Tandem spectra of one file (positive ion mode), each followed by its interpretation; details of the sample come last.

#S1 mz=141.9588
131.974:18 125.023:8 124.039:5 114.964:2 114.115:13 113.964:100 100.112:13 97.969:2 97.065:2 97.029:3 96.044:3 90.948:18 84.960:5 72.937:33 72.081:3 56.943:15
Likely inorganic or metal-containing ion. Eluted at 118 s.

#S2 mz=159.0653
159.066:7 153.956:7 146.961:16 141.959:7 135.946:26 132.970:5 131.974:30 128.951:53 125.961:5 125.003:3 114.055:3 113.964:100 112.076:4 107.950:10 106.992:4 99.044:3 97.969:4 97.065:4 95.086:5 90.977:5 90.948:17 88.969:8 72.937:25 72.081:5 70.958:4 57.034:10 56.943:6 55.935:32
The ion is C7H11O4+. Possibly formed in the source. Much of the strong signal is not assigned to this ion. Eluted at 95 s.

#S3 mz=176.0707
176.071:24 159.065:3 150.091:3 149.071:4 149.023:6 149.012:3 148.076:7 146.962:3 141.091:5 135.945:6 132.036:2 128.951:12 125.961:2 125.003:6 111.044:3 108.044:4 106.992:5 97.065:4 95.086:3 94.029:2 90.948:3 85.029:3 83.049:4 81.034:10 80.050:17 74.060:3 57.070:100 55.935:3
The ion is C10H10NO2+. This scan alone may not settle the call. Eluted at 97 s.

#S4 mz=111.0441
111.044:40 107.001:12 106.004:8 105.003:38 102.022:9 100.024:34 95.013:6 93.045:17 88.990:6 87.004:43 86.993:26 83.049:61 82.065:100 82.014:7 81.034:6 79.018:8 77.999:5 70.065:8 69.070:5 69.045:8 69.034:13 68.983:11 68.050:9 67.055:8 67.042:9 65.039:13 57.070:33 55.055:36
Likely formula C6H6O2 ([M+H]+, ion C6H7O2+). Eluted at 107 s.

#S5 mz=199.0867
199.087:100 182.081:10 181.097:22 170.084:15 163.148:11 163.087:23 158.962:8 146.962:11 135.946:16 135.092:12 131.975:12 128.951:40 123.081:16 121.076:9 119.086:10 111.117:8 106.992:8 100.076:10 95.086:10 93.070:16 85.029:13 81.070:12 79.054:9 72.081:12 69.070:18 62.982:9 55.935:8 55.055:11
Best ion formula, uncertain: C12H11N2O+. This scan alone may not settle the call. Eluted at 117 s.

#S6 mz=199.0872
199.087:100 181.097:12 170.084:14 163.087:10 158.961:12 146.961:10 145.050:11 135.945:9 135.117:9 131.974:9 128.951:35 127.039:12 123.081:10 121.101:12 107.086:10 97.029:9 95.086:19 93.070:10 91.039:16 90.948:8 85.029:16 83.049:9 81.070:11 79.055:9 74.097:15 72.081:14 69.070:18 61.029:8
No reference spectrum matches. No formula scored well. Small ions: 135.117 C10H15+, 123.081 C8H11O+, 121.101 C9H13+, 107.086 C8H11+, 95.086 C7H11+, 93.070 C7H9+, 83.049 C5H7O+, 81.070 C6H9+, 79.055 C6H7+, 69.070 C5H9+. Eluted at 94 s.

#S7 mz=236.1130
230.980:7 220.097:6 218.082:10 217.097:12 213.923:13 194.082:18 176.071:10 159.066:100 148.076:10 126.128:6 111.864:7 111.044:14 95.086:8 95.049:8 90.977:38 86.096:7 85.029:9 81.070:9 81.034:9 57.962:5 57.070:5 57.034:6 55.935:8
Likely triacetin, CC(=O)OCC(COC(C)=O)OC(C)=O (C9H14O6, [M+NH4]+). Eluted at 114 s.
Chance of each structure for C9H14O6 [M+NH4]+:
83% triacetin, CC(=O)OCC(COC(C)=O)OC(C)=O
17% none of these
Annotated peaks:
57.034: C3H5O+
57.070: C4H9+
81.034: C5H5O+
81.070: C6H9+
85.029: C4H5O2+
95.049: C6H7O+
95.086: C7H11+
111.044: C6H7O2+
159.066: C7H11O4+

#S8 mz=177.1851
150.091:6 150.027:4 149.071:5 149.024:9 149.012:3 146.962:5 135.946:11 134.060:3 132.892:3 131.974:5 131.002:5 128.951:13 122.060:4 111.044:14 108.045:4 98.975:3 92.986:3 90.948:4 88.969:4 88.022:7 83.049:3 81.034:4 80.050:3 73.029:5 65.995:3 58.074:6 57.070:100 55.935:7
Best ion formula, uncertain: C10H25O2+. Eluted at 101 s.
Chance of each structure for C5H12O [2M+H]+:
30% Methyl tert-butyl ether, COC(C)(C)C
70% none of these
Annotated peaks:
57.070: C4H9+

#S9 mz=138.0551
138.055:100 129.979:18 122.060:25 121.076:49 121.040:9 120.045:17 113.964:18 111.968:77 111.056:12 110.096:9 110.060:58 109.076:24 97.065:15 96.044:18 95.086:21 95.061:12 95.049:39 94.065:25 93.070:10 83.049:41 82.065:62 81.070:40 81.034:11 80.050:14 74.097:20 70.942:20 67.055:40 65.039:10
The ion is C7H8NO2+. Eluted at 112 s.

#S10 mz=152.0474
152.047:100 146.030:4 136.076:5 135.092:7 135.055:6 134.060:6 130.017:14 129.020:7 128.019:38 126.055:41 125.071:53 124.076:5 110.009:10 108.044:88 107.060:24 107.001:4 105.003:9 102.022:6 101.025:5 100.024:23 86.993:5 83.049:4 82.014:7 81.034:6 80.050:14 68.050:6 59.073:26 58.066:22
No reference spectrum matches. No formula scored well. Small ions: 108.044 C6H6NO+, 81.034 C5H5O+, 80.050 C5H6N+, 68.050 C4H6N+. Eluted at 97 s.

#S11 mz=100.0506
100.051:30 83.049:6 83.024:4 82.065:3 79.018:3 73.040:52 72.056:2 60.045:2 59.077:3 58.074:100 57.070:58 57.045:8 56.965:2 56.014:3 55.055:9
Likely formula C3H5N3O ([M+H]+, ion C3H6N3O+). Much of the strong signal is not assigned to this ion. Eluted at 98 s.

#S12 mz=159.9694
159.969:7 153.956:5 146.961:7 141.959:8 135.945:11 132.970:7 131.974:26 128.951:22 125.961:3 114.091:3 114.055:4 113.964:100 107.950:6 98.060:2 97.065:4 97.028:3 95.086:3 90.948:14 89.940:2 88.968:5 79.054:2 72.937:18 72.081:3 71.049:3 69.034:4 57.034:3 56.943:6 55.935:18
Likely inorganic or metal-containing ion. Eluted at 110 s.

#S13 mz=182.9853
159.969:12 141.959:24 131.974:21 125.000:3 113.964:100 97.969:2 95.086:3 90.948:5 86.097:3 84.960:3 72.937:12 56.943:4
Likely inorganic or metal-containing ion. Eluted at 116 s.

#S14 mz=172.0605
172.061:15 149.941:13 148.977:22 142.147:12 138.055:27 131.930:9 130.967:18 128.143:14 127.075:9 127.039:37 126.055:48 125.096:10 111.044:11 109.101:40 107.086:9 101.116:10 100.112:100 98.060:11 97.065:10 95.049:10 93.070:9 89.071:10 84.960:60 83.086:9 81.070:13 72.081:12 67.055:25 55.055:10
The ion is C7H10NO4+. This scan alone may not settle the call. Much of the strong signal is not assigned to this ion. Eluted at 108 s.

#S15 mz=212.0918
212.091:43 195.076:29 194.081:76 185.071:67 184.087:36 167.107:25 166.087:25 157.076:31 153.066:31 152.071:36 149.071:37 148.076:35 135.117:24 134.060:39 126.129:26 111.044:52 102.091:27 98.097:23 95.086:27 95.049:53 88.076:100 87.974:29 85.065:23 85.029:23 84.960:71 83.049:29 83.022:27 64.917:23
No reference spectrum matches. No formula scored well. Mass differences fit H2O to 194.081, C2H4O2 to 152.071, CH2O2 + H2O to 148.076, C5H7NO3 to 83.049. Small ions: 166.087 C9H12NO2+, 157.076 C10H9N2+, 153.066 C7H9N2O2+, 152.071 C8H10NO2+, 111.044 C6H7O2+, 102.091 C5H12NO+, 95.086 C7H11+, 95.049 C6H7O+, 88.076 C4H10NO+, 85.065 C5H9O+, 85.029 C4H5O2+, 83.049 C5H7O+. Eluted at 107 s.

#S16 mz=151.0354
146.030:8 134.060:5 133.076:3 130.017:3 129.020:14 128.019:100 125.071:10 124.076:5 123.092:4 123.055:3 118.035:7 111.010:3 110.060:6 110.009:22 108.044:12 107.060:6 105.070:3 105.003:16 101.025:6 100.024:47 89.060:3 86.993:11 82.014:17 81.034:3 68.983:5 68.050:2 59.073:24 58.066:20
Reads as magnesium adduct ion (MgC5H7N2O2+). Eluted at 111 s.

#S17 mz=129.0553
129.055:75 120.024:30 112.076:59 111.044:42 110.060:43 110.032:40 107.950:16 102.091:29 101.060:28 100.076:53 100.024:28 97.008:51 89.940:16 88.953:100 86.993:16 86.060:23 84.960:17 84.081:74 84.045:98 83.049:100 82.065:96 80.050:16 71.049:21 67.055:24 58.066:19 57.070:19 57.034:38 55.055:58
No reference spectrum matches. No formula scored well. Mass differences fit H2O to 111.044, CO to 101.060, CH2O2 to 83.049, C2H2O3 to 55.055. Small ions: 111.044 C6H7O2+, 101.060 C5H9O2+, 84.045 C4H6NO+, 83.049 C5H7O+, 80.050 C5H6N+, 71.049 C4H7O+, 67.055 C5H7+, 57.070 C4H9+, 57.034 C3H5O+. Eluted at 103 s.

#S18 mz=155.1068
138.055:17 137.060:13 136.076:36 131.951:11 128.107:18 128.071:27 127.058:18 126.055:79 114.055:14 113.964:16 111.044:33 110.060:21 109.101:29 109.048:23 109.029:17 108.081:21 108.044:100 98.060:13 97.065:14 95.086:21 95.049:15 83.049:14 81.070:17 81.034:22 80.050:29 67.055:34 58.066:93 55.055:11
Likely formula C9H14O2 ([M+H]+, ion C9H15O2+). Much of the strong signal is not assigned to this ion. Eluted at 109 s.

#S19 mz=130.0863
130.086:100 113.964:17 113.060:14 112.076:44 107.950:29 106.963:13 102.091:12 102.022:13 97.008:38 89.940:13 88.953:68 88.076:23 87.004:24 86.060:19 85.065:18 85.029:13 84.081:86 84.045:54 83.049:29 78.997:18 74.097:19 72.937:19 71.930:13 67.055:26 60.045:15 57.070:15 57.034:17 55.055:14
Likely formula C6H11NO2 ([M+H]+, ion C6H12NO2+). Eluted at 119 s.
Annotated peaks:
55.055: C4H7+
57.034: C3H5O+
57.070: C4H9+
60.045: C2H6NO+
67.055: C5H7+
74.097: C4H12N+
83.049: C5H7O+
84.045: C4H6NO+
84.081: C5H10N+
85.029: C4H5O2+
85.065: C5H9O+
86.060: C4H8NO+
88.076: C4H10NO+
102.091: C5H12NO+
112.076: C6H10NO+
113.060: C6H9O2+
130.086: C6H12NO2+ precursor

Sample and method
Organism or sample type: Homo sapiens
Mass spectrometer: Q Exactive
Sample metadata: material: human milk
Tags: Human milk, Breastmilk
